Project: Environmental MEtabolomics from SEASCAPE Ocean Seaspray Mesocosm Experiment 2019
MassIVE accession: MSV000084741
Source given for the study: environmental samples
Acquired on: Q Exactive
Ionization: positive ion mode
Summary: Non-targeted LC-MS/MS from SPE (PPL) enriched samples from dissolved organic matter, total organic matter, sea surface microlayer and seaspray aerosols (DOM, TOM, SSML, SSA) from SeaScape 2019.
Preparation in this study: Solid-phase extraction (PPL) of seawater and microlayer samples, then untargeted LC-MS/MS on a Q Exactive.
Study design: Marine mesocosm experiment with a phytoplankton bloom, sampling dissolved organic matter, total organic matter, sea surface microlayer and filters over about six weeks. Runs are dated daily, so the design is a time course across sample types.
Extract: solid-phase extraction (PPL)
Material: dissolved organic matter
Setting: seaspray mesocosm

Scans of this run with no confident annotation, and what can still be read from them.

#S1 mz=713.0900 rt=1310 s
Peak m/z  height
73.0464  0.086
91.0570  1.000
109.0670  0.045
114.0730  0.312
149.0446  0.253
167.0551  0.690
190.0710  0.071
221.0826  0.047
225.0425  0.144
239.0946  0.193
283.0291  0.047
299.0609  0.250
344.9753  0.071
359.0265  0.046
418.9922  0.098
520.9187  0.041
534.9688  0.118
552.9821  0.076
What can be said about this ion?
Reads as siloxane background ion.

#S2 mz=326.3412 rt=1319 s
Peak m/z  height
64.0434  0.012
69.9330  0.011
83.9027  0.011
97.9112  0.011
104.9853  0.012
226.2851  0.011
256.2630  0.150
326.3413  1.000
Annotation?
Likely amylamine-C16:0, CCCCCCCCCCCCCCCC(=O)NCCCCC or a close isomer (C21H43NO, [M+H]+).
Assigned peaks: 256.2630 C16H34NO+ (C5H10 lost); 326.3413 precursor
Chance of each structure for C21H43NO [M+H]+: 0.08 N-pentan-3-ylhexadecanamide, CCCCCCCCCCCCCCCC(=O)NC(CC)CC; 0.04 N-(3-methylbutan-2-yl)hexadecanamide, CCCCCCCCCCCCCCCC(=O)NC(C)C(C)C; 0.03 amylamine-C16:0, CCCCCCCCCCCCCCCC(=O)NCCCCC; 0.85 not listed

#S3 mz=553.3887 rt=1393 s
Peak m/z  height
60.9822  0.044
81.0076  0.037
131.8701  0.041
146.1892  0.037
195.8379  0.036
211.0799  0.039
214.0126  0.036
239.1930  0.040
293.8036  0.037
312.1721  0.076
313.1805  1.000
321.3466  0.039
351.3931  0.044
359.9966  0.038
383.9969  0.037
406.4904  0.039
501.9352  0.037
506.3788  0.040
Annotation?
Ion formula probably C30H58NaO5S+. This scan alone may not settle the call.
Assigned peaks: 313.1805 C15H30NaO3S+
Chance of each structure for C30H58O5S [M+Na]+: 0.24 Didodecyl 3,3'-sulphinylbispropionate, CCCCCCCCCCCCOC(=O)CC[S+]([O-])CCC(=O)OCCCCCCCCCCCC; 0.76 not listed
